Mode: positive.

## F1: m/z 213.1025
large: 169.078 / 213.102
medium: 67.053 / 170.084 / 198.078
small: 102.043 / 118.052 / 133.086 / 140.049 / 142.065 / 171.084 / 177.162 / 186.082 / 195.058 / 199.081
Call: The ion is C13H13N2O+. Elutes at 13.6 min.

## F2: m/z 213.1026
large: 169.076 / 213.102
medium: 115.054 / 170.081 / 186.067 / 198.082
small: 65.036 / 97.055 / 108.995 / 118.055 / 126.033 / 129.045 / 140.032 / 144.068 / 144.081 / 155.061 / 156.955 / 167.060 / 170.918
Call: Tentatively Harmine, COc1ccc2c(c1)[nH]c1c(C)nccc12 or a related isomer (C13H12N2O, [M+H]+). This scan alone may not settle the call. Estimated probability 0.55. Elutes at 13.6 min.
Ranked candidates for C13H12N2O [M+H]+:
- Harmine, COc1ccc2c(c1)[nH]c1c(C)nccc12: 0.31
- 6-Methoxyharman, COc1ccc2[nH]c3c(C)nccc3c2c1: 0.09
- not listed: 0.60
Annotated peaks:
- m/z 213.102 precursor
- m/z 169.076 C11H9N2+ (C2H4O lost)
- m/z 167.060 C11H7N2+ (C2H6O lost)
- m/z 155.061 C10H7N2+ (C3H6O lost)
- m/z 144.081 C10H10N+ (C3H3NO lost)
- m/z 129.045 C8H5N2+ (C5H8O lost)
- m/z 115.054 C9H7+ (C4H6N2O lost)

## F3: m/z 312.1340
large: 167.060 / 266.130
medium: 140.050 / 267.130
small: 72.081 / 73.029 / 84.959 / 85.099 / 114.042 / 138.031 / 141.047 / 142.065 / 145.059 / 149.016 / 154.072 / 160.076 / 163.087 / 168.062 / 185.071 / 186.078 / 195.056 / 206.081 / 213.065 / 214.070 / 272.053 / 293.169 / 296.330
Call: [M+H]+ of C17H17N3O3; best candidate, uncertain: CC(C)C(NC(=O)c1cc2c(cn1)[nH]c1ccccc12)C(=O)O. Estimated probability 0.51. Elutes at 13.7 min.
Ranked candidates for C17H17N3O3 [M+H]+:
- CC(C)C(NC(=O)c1cc2c(cn1)[nH]c1ccccc12)C(=O)O: 0.51
- not listed: 0.49
Annotated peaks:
- m/z 266.130 C16H16N3O+ (CH2O2 lost)
- m/z 195.056 C12H7N2O+
- m/z 185.071 C11H9N2O+
- m/z 167.060 C11H7N2+
- m/z 142.065 C10H8N+
- m/z 140.050 C10H6N+
- m/z 72.081 C4H10N+

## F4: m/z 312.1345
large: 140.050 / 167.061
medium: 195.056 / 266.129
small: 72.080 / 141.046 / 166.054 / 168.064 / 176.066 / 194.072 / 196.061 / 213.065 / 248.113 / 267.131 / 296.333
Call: [M+H]+ of C17H17N3O3; best candidate, uncertain: CC(C)C(NC(=O)c1cc2c(cn1)[nH]c1ccccc12)C(=O)O. Estimated probability 0.52. Elutes at 13.7 min.
Ranked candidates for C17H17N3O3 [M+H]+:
- CC(C)C(NC(=O)c1cc2c(cn1)[nH]c1ccccc12)C(=O)O: 0.52
- not listed: 0.48
Annotated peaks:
- m/z 266.129 C16H16N3O+ (CH2O2 lost)
- m/z 195.056 C12H7N2O+
- m/z 194.072 C12H8N3+
- m/z 167.061 C11H7N2+
- m/z 140.050 C10H6N+
- m/z 72.080 C4H10N+

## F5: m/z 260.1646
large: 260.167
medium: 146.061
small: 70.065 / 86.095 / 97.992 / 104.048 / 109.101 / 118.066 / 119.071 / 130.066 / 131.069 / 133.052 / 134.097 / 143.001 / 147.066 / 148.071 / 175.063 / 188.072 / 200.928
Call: Small ions: 134.097 C9H12N+, 118.066 C8H8N+, 109.101 C8H13+, 70.065 C4H8N+. Often a marker: 70.065 (proline immonium); isomers are possible. No formula scored well. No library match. Elutes at 13.7 min.

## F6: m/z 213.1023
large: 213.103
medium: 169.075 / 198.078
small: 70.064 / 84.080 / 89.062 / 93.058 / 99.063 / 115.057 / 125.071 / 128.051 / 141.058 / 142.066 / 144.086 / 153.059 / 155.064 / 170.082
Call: The ion is C13H13N2O+. This scan alone may not settle the call. Elutes at 13.7 min.

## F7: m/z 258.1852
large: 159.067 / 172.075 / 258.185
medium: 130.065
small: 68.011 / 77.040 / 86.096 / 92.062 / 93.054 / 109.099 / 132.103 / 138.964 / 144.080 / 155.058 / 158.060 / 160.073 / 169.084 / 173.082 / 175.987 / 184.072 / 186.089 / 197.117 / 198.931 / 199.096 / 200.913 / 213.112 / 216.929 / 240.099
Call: Ion C17H24NO+, likely [M+H]+ of C17H23NO; structure open. This scan alone may not settle the call. Estimated probability 0.86. Elutes at 13.7 min.
Ranked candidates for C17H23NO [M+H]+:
- 2-n-octyl-4-hydroxyquinoline, CCCCCCCCc1cc(=O)c2ccccc2[nH]1: 0.18
- 2-(5-methylheptyl)-1H-quinolin-4-one, CCC(C)CCCCc1cc(=O)c2ccccc2[nH]1: 0.03
- not listed: 0.79
Annotated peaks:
- m/z 258.185 precursor
- m/z 172.075 C11H10NO+ (C6H14 lost)
- m/z 159.067 C10H9NO+•
- m/z 158.060 C10H8NO+
- m/z 144.080 C10H10N+
- m/z 130.065 C9H8N+
- m/z 86.096 C5H12N+

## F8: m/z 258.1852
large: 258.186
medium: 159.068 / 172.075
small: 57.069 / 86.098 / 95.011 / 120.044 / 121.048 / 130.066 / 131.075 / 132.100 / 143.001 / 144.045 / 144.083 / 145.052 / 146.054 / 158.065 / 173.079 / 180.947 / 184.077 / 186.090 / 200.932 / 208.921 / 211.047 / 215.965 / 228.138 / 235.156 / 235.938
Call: [M+H]+ of C17H23NO; best candidate, uncertain: 2-n-octyl-4-hydroxyquinoline, CCCCCCCCc1cc(=O)c2ccccc2[nH]1. Likely class: Quinolines and derivatives. Estimated probability 0.63. Elutes at 13.7 min.
Ranked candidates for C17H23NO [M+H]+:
- 2-n-octyl-4-hydroxyquinoline, CCCCCCCCc1cc(=O)c2ccccc2[nH]1: 0.63
- 2-(6-methylheptyl)-1H-quinolin-4-one, CC(C)CCCCCc1cc(=O)c2ccccc2[nH]1: 0.03
- not listed: 0.34
Annotated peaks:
- m/z 258.186 precursor
- m/z 228.138 C15H18NO+ (C2H6 lost)
- m/z 172.075 C11H10NO+ (C6H14 lost)
- m/z 159.068 C10H9NO+•
- m/z 145.052 C9H7NO+•
- m/z 144.045 C9H6NO+
- m/z 130.066 C9H8N+
- m/z 120.044 C7H6NO+

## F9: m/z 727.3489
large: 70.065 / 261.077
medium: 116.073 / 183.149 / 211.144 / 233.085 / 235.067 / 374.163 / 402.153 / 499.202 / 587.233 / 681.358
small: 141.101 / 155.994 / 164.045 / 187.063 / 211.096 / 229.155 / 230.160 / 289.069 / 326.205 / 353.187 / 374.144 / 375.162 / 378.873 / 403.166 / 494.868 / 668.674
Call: Small ions: 164.045 C7H6N3O2+, 70.065 C4H8N+. Often a marker: 70.065 (proline immonium); isomers are possible. No formula scored well. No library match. Elutes at 13.7 min.

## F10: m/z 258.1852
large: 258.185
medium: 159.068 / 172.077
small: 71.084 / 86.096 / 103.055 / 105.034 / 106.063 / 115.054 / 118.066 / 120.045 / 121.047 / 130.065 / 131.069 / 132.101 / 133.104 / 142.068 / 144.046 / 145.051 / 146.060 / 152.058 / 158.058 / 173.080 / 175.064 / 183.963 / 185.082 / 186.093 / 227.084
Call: [M+H]+ of C17H23NO; best candidate, uncertain: 2-n-octyl-4-hydroxyquinoline, CCCCCCCCc1cc(=O)c2ccccc2[nH]1. Estimated probability 0.65. Elutes at 13.8 min.
Ranked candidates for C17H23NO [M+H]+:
- 2-n-octyl-4-hydroxyquinoline, CCCCCCCCc1cc(=O)c2ccccc2[nH]1: 0.65
- 2-(6-methylheptyl)-1H-quinolin-4-one, CC(C)CCCCCc1cc(=O)c2ccccc2[nH]1: 0.03
- not listed: 0.32
Annotated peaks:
- m/z 258.185 precursor
- m/z 172.077 C11H10NO+ (C6H14 lost)
- m/z 159.068 C10H9NO+•
- m/z 146.060 C9H8NO+
- m/z 130.065 C9H8N+
- m/z 120.045 C7H6NO+
- m/z 105.034 C7H5O+
- m/z 86.096 C5H12N+

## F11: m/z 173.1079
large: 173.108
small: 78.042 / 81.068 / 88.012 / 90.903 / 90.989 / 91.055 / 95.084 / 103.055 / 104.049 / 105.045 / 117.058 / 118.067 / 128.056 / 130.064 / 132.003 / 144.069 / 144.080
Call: Ion formula probably C11H13N2+. This scan alone may not settle the call. Elutes at 13.8 min.

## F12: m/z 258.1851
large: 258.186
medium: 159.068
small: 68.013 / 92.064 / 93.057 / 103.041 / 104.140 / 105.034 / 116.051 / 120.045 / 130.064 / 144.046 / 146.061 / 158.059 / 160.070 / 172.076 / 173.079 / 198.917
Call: [M+H]+ of C17H23NO; best candidate, uncertain: 2-n-octyl-4-hydroxyquinoline, CCCCCCCCc1cc(=O)c2ccccc2[nH]1. Likely class: Quinolines and derivatives. Estimated probability 0.68. Elutes at 13.8 min.
Ranked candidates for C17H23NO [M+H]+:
- 2-n-octyl-4-hydroxyquinoline, CCCCCCCCc1cc(=O)c2ccccc2[nH]1: 0.68
- 2-(6-methylheptyl)-1H-quinolin-4-one, CC(C)CCCCCc1cc(=O)c2ccccc2[nH]1: 0.03
- not listed: 0.29
Annotated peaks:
- m/z 258.186 precursor
- m/z 172.076 C11H10NO+ (C6H14 lost)
- m/z 159.068 C10H9NO+•
- m/z 130.064 C9H8N+
- m/z 120.045 C7H6NO+
- m/z 105.034 C7H5O+

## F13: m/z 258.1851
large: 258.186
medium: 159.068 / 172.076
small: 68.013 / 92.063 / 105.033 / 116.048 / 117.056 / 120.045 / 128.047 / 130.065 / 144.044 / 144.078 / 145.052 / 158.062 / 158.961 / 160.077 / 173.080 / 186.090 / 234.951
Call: [M+H]+ of C17H23NO; best candidate, uncertain: 2-n-octyl-4-hydroxyquinoline, CCCCCCCCc1cc(=O)c2ccccc2[nH]1. Likely class: Quinolines and derivatives. Estimated probability 0.68. Elutes at 13.8 min.
Ranked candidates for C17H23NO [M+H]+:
- 2-n-octyl-4-hydroxyquinoline, CCCCCCCCc1cc(=O)c2ccccc2[nH]1: 0.68
- 2-(6-methylheptyl)-1H-quinolin-4-one, CC(C)CCCCCc1cc(=O)c2ccccc2[nH]1: 0.03
- not listed: 0.29
Annotated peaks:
- m/z 258.186 precursor
- m/z 172.076 C11H10NO+ (C6H14 lost)
- m/z 159.068 C10H9NO+•
- m/z 144.044 C9H6NO+
- m/z 130.065 C9H8N+
- m/z 120.045 C7H6NO+
- m/z 68.013 C3H2NO+

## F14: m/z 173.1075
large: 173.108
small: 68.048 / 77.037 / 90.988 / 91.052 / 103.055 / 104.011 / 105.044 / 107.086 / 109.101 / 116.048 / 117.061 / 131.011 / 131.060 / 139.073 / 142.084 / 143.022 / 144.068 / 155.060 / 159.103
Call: The ion is C11H13N2+. This scan alone may not settle the call. Elutes at 13.8 min.

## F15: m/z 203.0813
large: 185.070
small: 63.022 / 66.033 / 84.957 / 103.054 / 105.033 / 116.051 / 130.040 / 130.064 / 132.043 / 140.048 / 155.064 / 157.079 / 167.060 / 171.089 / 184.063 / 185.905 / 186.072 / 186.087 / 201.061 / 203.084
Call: [M+H]+ of C11H10N2O2, probably Vasicinone, O=c1c2ccccc2nc2n1CCC2O. This scan alone may not settle the call. Estimated probability 0.83. Elutes at 13.8 min.
Ranked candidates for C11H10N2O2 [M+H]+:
- Vasicinone, O=c1c2ccccc2nc2n1CCC2O: 0.83
- not listed: 0.17
Annotated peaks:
- m/z 203.084 precursor
- m/z 185.070 C11H9N2O+ (H2O lost)
- m/z 167.060 C11H7N2+ (2 H2O lost)
- m/z 103.054 C8H7+
- m/z 66.033 C4H4N+

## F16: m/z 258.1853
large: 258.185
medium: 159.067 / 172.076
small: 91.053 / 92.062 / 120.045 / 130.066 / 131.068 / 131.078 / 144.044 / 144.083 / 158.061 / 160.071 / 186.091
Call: [M+H]+ of C17H23NO; best candidate, uncertain: 2-n-octyl-4-hydroxyquinoline, CCCCCCCCc1cc(=O)c2ccccc2[nH]1. Estimated probability 0.67. Elutes at 13.8 min.
Ranked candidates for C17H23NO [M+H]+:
- 2-n-octyl-4-hydroxyquinoline, CCCCCCCCc1cc(=O)c2ccccc2[nH]1: 0.67
- 2-(6-methylheptyl)-1H-quinolin-4-one, CC(C)CCCCCc1cc(=O)c2ccccc2[nH]1: 0.03
- not listed: 0.30
Annotated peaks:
- m/z 258.185 precursor
- m/z 186.091 C12H12NO+ (C5H12 lost)
- m/z 172.076 C11H10NO+ (C6H14 lost)
- m/z 159.067 C10H9NO+•
- m/z 158.061 C10H8NO+
- m/z 144.044 C9H6NO+
- m/z 130.066 C9H8N+
- m/z 120.045 C7H6NO+

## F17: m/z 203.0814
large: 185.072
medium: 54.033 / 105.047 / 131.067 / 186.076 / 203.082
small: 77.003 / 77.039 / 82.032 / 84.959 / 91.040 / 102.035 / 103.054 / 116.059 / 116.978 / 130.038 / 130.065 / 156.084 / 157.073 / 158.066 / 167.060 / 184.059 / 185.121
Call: [M+H]+ of C11H10N2O2; best candidate, uncertain: Vasicinone, O=c1c2ccccc2nc2n1CCC2O. This scan alone may not settle the call. Estimated probability 0.57. Elutes at 13.8 min.
Ranked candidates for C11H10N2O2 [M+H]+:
- Vasicinone, O=c1c2ccccc2nc2n1CCC2O: 0.57
- not listed: 0.43
Annotated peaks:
- m/z 203.082 precursor
- m/z 185.072 C11H9N2O+ (H2O lost)
- m/z 167.060 C11H7N2+ (2 H2O lost)
- m/z 130.065 C9H8N+ (C2H3NO2 lost)
- m/z 103.054 C8H7+
- m/z 102.035 C7H4N+
- m/z 77.039 C6H5+
- m/z 54.033 C3H4N+

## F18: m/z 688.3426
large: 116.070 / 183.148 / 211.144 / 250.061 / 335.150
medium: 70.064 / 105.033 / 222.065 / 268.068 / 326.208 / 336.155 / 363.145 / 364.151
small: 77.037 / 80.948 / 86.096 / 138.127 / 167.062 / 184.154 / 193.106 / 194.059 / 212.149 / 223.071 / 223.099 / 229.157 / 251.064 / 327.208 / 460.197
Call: Small ions: 138.127 C9H16N+, 116.070 C5H10NO2+, 86.096 C5H12N+. No formula scored well. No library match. Elutes at 13.8 min.

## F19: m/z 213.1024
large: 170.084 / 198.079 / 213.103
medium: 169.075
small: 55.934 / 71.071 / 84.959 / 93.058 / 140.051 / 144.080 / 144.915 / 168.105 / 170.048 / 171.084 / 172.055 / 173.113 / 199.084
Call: The ion is C13H13N2O+. This scan alone may not settle the call. Elutes at 13.8 min.

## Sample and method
Organism or sample type: Pseudomonas aeruginosa
MS platform: timsTOF Pro
Material: bacterial cell pellet
Strain: isolate ESP067
Time: grown to OD600 about 2
Extract: methanol
Medium: LB medium
Method: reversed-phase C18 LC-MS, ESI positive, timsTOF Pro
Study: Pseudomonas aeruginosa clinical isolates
Tags: Pseudomonas aeruginosa
Repository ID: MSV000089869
